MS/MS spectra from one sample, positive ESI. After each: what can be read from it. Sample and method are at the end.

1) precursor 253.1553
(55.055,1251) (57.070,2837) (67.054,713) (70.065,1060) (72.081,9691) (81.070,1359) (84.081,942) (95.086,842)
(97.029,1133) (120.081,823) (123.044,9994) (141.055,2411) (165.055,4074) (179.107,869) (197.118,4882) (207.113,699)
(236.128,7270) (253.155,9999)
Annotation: Tentatively N-(4-aminobutyl)-3-(3,4-dihydroxyphenyl)propanimidic acid, NCCCCNC(=O)CCc1ccc(O)c(O)c1 (C13H20N2O3, [M+H]+). Estimated probability 0.57. Elutes at 1.3 min.
Chance of each structure for C13H20N2O3 [M+H]+: N-(4-aminobutyl)-3-(3,4-dihydroxyphenyl)propanimidic acid, NCCCCNC(=O)CCc1ccc(O)c(O)c1, p=57%; other, p=43%
Peaks: 55.055 C4H7+; 57.070 C4H9+; 67.054 C5H7+; 70.065 C4H8N+; 72.081 C4H10N+; 81.070 C6H9+; 84.081 C5H10N+; 95.086 C7H11+; 97.029 C5H5O2+; 120.081 C8H10N+; 123.044 C7H7O2+; 141.055 C7H9O3+; 165.055 C9H9O3+; 179.107 C11H15O2+; 197.118 C11H17O3+; 207.113 C11H15N2O2+; 236.128 C13H18NO3+; 253.155 precursor

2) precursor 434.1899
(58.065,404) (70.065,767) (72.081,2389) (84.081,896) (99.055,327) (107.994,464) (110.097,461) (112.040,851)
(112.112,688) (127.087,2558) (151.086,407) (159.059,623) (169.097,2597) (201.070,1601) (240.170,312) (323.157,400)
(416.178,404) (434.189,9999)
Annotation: Ion C17H32N5O4S2+, likely [M+H]+ of C17H31N5O4S2; structure open. Likely class: Carboxylic acids and derivatives. Estimated probability 0.85. Elutes at 1.3 min.
Peaks: 58.065 C3H8N+; 70.065 C4H8N+; 72.081 C4H10N+; 84.081 C5H10N+; 99.055 C4H7N2O+; 107.994 C2H6NS2+; 110.097 C7H12N+; 112.040 C5H6NO2+; 112.112 C7H14N+; 127.087 C6H11N2O+; 151.086 C8H11N2O+; 159.059 C6H11N2OS+; 169.097 C8H13N2O2+; 240.170 C12H22N3O2+; 323.157 C12H27N4O2S2+; 416.178 C17H30N5O3S2+; 434.189 precursor

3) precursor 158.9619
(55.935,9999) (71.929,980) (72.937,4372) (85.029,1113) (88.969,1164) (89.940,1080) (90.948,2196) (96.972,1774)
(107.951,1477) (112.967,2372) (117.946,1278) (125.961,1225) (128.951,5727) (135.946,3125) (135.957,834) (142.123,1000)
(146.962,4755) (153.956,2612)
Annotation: Reads as inorganic or metal-containing ion. Estimated probability 0.80. Elutes at 1.3 min.

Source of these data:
Sample origin: Mus musculus
MS platform: Q Exactive
Method: Q Exactive
Strain: C57BL/6J
Material: feces
Title: Hyperglycemic Gut Antibiotic Resilience
